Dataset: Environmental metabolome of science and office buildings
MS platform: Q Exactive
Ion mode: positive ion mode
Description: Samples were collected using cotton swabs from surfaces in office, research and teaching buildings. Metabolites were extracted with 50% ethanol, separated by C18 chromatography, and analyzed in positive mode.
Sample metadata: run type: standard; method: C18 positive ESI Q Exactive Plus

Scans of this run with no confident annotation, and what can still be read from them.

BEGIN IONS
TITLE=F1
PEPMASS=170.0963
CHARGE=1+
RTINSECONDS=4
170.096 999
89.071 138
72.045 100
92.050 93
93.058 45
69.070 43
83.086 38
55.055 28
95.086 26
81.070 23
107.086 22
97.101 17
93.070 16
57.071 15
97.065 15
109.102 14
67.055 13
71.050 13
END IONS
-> Tentative composition C12H12N+.

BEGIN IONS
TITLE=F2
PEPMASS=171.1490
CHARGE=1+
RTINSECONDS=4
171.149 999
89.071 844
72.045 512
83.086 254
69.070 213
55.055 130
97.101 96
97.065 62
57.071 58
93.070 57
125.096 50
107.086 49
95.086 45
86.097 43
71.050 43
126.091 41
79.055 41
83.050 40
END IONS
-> [M+H]+ of C9H18N2O; a weak lead is 3-Cyclohexyl-1,1-dimethylurea, CN(C)C(=O)NC1CCCCC1 or something close to it. (p = 0.55).
Structure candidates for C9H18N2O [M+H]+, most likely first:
  3-Cyclohexyl-1,1-dimethylurea, CN(C)C(=O)NC1CCCCC1, p=0.44
  none of these, p=0.56
Fragment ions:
  171.149: precursor
  126.091: C7H12NO+ (C2H7N lost)
  125.096: C8H13O+ (CH6N2 lost)
  107.086: C8H11+ (CH8N2O lost)
  97.101: C7H13+ (C2H6N2O lost)
  97.065: C6H9O+ (C3H10N2 lost)
  95.086: C7H11+ (C2H8N2O lost)
  93.070: C7H9+ (C2H10N2O lost)
  89.071: C3H9N2O+ (C6H10 lost)
  86.097: C5H12N+ (C4H7NO lost)
  83.086: C6H11+ (C3H8N2O lost)
  83.050: C5H7O+ (C4H12N2 lost)
  79.055: C6H7+ (C3H12N2O lost)
  72.045: C3H6NO+ (C6H13N lost)
  71.050: C4H7O+ (C5H12N2 lost)
  69.070: C5H9+ (C4H10N2O lost)
  57.071: C4H9+ (C5H10N2O lost)
  55.055: C4H7+ (C5H12N2O lost)

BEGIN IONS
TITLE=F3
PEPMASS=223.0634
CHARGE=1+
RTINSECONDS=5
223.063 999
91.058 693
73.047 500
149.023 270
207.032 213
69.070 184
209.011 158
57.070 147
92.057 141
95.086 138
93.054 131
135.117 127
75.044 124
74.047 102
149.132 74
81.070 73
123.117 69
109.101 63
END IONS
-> Fragments with one fitting formula: 95.086 C7H11+, 93.054 C3H9O3+, 81.070 C6H9+, 75.044 C3H7O2+, 69.070 C5H9+, 57.070 C4H9+.

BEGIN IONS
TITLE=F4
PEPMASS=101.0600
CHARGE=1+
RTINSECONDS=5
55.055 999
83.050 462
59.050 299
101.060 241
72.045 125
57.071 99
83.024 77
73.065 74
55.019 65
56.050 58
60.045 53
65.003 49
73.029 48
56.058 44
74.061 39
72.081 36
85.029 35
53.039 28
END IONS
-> Likely 5-valerolactone, O=C1CCCCO1 or a close isomer (C5H8O2, [M+H]+). Likely class: Lactones. (p = 0.73).
Structure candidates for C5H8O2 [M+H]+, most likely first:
  5-valerolactone, O=C1CCCCO1, p=0.48
  Gamma-Valerolactone, CC1CCC(=O)O1, p=0.04
  none of these, p=0.48
Fragment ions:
  101.060: precursor
  83.050: C5H7O+ (H2O lost)
  73.065: C4H9O+ (CO lost)
  73.029: C3H5O2+ (C2H4 lost)
  59.050: C3H7O+ (C2H2O lost)
  57.071: C4H9+ (CO2 lost)
  55.055: C4H7+ (CH2O2 lost)
  55.019: C3H3O+ (C2H6O lost)

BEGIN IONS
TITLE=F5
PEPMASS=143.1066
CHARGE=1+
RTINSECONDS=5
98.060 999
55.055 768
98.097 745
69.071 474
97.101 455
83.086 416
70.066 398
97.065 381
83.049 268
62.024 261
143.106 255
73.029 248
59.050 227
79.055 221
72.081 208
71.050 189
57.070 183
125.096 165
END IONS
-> Mass differences fit H2O to 125.096, CH2O2 to 97.101, C2H6O to 97.065, C2H4O2 to 83.086. Fragments with one fitting formula: 98.097 C6H12N+, 98.060 C5H8NO+, 97.101 C7H13+, 97.065 C6H9O+, 83.086 C6H11+, 83.049 C5H7O+, 73.029 C3H5O2+, 72.081 C4H10N+, 71.050 C4H7O+, 70.066 C4H8N+, 69.071 C5H9+, 59.050 C3H7O+, 57.070 C4H9+, 55.055 C4H7+. Possible markers: 70.066 (proline immonium).

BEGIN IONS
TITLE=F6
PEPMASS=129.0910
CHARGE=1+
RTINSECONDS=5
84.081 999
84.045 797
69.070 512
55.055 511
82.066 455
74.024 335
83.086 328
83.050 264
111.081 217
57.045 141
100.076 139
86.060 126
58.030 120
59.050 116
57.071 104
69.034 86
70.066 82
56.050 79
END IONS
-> Mass differences fit H2O to 111.081, CH2O2 to 83.086, C2H6O to 83.050, C2H4O2 to 69.070. Fragments with one fitting formula: 111.081 C7H11O+, 100.076 C5H10NO+, 86.060 C4H8NO+, 84.081 C5H10N+, 84.045 C4H6NO+, 83.086 C6H11+, 83.050 C5H7O+, 82.066 C5H8N+, 70.066 C4H8N+, 69.070 C5H9+, 69.034 C4H5O+, 59.050 C3H7O+, 58.030 C2H4NO+, 57.071 C4H9+, 57.045 C2H5N2+, 56.050 C3H6N+, 55.055 C4H7+. Possible markers: 84.081 (lysine or pipecolate immonium), 84.045 (glutamate or glutamine fragment).

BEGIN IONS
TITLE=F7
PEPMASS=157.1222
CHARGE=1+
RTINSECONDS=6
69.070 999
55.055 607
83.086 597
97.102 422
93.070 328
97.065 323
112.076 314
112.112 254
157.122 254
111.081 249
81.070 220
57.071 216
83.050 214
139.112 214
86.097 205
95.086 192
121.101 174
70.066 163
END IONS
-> Mass differences fit H2O to 139.112, 2 H2O to 121.101, C2H6O to 111.081, C2H4O2 to 97.102. Fragments with one fitting formula: 112.112 C7H14N+, 112.076 C6H10NO+, 111.081 C7H11O+, 97.102 C7H13+, 97.065 C6H9O+, 95.086 C7H11+, 86.097 C5H12N+, 83.086 C6H11+, 83.050 C5H7O+, 81.070 C6H9+, 69.070 C5H9+, 57.071 C4H9+, 55.055 C4H7+. Possible markers: 86.097 (leucine or isoleucine immonium).

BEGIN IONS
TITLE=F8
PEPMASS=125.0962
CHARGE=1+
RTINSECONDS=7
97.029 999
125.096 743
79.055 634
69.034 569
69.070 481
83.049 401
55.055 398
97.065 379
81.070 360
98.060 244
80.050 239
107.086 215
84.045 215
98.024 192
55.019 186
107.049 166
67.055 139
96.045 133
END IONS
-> Mass differences fit C2H4 to 97.065, C3H6 to 83.049, C2H6O to 79.055, C4H8 to 69.034. Fragments with one fitting formula: 107.086 C8H11+, 97.065 C6H9O+, 83.049 C5H7O+, 81.070 C6H9+, 80.050 C5H6N+, 79.055 C6H7+, 69.070 C5H9+, 69.034 C4H5O+, 67.055 C5H7+, 55.055 C4H7+, 55.019 C3H3O+.

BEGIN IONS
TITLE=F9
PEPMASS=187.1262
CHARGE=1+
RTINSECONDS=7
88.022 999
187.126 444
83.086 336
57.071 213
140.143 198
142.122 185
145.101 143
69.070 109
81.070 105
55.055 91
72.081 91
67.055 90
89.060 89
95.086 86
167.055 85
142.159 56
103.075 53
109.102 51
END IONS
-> Likely inorganic or metal-containing ion. This scan alone may not settle the call. (p = 0.74)

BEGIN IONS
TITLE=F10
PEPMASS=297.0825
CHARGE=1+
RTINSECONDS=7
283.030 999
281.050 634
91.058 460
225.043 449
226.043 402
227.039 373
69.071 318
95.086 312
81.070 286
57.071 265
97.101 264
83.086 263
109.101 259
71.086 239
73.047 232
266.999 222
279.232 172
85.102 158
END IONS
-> Likely metal adduct ion. This scan alone may not settle the call. (p = 0.78)

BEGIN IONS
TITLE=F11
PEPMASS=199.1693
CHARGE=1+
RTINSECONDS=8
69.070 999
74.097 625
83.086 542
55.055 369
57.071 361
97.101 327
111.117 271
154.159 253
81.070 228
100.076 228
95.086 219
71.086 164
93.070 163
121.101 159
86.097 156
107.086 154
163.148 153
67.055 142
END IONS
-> Mass differences fit 2 H2O to 163.148. Fragments with one fitting formula: 154.159 C10H20N+, 111.117 C8H15+, 97.101 C7H13+, 95.086 C7H11+, 83.086 C6H11+, 81.070 C6H9+, 71.086 C5H11+, 69.070 C5H9+, 67.055 C5H7+, 57.071 C4H9+, 55.055 C4H7+.

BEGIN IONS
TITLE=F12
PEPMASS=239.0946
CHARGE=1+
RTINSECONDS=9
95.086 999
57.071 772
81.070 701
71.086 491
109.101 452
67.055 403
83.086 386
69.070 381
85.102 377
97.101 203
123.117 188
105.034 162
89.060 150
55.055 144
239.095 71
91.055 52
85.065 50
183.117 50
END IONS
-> Candidate ion formulas, none certain: C9H19O5S+ (98% of fragment height). If right, neutral C9H18O5S, [M+H]+. Assuming C9H19O5S+: main product ions: 123.117 C9H15+, 109.101 C8H13+, 105.034 C7H5O+, 97.101 C7H13+, 95.086 C7H11+, 91.055 C7H7+, 89.060 C4H9O2+, 85.102 C6H13+, 85.065 C5H9O+, 83.086 C6H11+, 81.070 C6H9+, 71.086 C5H11+, 69.070 C5H9+, 67.055 C5H7+, 57.071 C4H9+, 55.055 C4H7+.

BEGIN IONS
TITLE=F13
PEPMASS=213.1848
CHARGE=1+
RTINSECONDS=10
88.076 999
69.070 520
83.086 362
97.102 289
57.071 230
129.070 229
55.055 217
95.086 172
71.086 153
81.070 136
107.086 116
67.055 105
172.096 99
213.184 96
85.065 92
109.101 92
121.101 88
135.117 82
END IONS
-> The ion is C13H25O2+. (p = 0.99).
Fragment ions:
  213.184: precursor
  135.117: C10H15+ (C3H10O2 lost)
  109.101: C8H13+ (C5H12O2 lost)
  107.086: C8H11+ (C5H14O2 lost)
  97.102: C7H13+ (C6H12O2 lost)
  95.086: C7H11+ (C6H14O2 lost)
  85.065: C5H9O+ (C8H16O lost)
  83.086: C6H11+ (C7H14O2 lost)
  81.070: C6H9+ (C7H16O2 lost)
  71.086: C5H11+ (C8H14O2 lost)
  69.070: C5H9+ (C8H16O2 lost)
  67.055: C5H7+ (C8H18O2 lost)
  57.071: C4H9+ (C9H16O2 lost)
  55.055: C4H7+ (C9H18O2 lost)

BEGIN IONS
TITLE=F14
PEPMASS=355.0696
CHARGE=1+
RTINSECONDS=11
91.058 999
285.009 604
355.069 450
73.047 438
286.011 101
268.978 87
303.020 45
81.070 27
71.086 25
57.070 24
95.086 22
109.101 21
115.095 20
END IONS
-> Likely siloxane background ion. (p = 0.95)

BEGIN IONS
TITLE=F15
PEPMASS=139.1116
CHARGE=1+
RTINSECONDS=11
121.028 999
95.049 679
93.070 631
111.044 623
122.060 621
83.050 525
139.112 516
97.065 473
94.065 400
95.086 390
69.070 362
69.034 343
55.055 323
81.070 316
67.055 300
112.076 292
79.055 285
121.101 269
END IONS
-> Mass differences fit H2O to 121.101, C3H6 to 97.065, C2H6O to 93.070, C4H8 to 83.050. Fragments with one fitting formula: 121.101 C9H13+, 97.065 C6H9O+, 95.086 C7H11+, 95.049 C6H7O+, 94.065 C6H8N+, 93.070 C7H9+, 83.050 C5H7O+, 81.070 C6H9+, 79.055 C6H7+, 69.070 C5H9+, 69.034 C4H5O+, 67.055 C5H7+, 55.055 C4H7+.

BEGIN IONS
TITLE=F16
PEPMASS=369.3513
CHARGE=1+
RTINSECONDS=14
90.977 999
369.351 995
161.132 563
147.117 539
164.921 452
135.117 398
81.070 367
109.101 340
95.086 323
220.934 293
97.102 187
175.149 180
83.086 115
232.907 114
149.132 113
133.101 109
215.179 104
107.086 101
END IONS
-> The ion is C27H45+. Likely class: Steroids and steroid derivatives. (p = 1.00).
Fragment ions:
  369.351: precursor
  215.179: C16H23+ (C11H22 lost)
  175.149: C13H19+ (C14H26 lost)
  161.132: C12H17+
  149.132: C11H17+
  147.117: C11H15+
  135.117: C10H15+
  133.101: C10H13+
  109.101: C8H13+
  107.086: C8H11+
  97.102: C7H13+
  95.086: C7H11+
  83.086: C6H11+
  81.070: C6H9+

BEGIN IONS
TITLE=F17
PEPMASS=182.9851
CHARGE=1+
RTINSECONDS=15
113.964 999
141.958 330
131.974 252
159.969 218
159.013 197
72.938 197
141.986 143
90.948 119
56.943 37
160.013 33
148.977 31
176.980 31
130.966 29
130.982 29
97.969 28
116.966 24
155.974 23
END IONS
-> Likely inorganic or metal-containing ion. (p = 0.80)

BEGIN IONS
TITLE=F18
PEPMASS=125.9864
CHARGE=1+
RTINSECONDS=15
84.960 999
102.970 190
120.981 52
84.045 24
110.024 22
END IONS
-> Likely calcium adduct ion: CaC3H4NO2+. (p = 0.65)

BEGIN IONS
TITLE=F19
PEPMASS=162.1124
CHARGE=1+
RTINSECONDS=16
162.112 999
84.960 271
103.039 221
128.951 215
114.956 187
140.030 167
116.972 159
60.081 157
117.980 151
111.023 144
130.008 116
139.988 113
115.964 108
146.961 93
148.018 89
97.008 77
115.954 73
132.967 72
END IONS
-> The ion is C7H16NO3+.

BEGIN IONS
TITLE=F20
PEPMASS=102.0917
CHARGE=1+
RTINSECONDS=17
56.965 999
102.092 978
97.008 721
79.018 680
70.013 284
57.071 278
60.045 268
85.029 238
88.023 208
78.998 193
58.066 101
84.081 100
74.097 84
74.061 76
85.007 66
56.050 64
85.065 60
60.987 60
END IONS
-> The ion is C5H12NO+. Much of the strong signal is not assigned to this ion.

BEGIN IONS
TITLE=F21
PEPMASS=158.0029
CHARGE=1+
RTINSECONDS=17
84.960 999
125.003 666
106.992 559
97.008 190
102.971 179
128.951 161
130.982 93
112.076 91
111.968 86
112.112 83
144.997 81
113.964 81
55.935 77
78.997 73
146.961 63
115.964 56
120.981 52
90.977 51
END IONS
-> Unassigned.

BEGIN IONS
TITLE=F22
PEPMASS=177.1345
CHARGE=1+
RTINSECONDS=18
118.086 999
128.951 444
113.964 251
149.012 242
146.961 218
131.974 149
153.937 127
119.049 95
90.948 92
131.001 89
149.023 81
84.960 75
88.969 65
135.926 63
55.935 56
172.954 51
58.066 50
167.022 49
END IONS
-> Tentative composition C6H17N4O2+. This spectrum alone may not be enough to confirm it. Much of the strong signal is not assigned to this ion.

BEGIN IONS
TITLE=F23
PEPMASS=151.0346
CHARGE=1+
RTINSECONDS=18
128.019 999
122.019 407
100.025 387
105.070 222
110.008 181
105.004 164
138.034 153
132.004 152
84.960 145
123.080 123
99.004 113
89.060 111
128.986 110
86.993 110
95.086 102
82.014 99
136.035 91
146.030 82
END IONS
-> Likely magnesium adduct ion: MgC5H7N2O2+. This scan alone may not settle the call. (p = 0.74)

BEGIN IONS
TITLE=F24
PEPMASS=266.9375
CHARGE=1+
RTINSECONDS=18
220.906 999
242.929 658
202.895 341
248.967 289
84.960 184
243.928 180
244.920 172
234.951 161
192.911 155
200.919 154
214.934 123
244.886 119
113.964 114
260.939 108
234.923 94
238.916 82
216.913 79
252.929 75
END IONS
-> Likely inorganic or metal-containing ion. (p = 0.65)

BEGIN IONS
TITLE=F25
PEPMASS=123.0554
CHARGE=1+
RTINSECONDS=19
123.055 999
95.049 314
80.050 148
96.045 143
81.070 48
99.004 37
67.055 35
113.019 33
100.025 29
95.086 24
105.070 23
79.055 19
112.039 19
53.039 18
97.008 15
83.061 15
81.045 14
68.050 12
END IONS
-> The ion is C6H7N2O+.
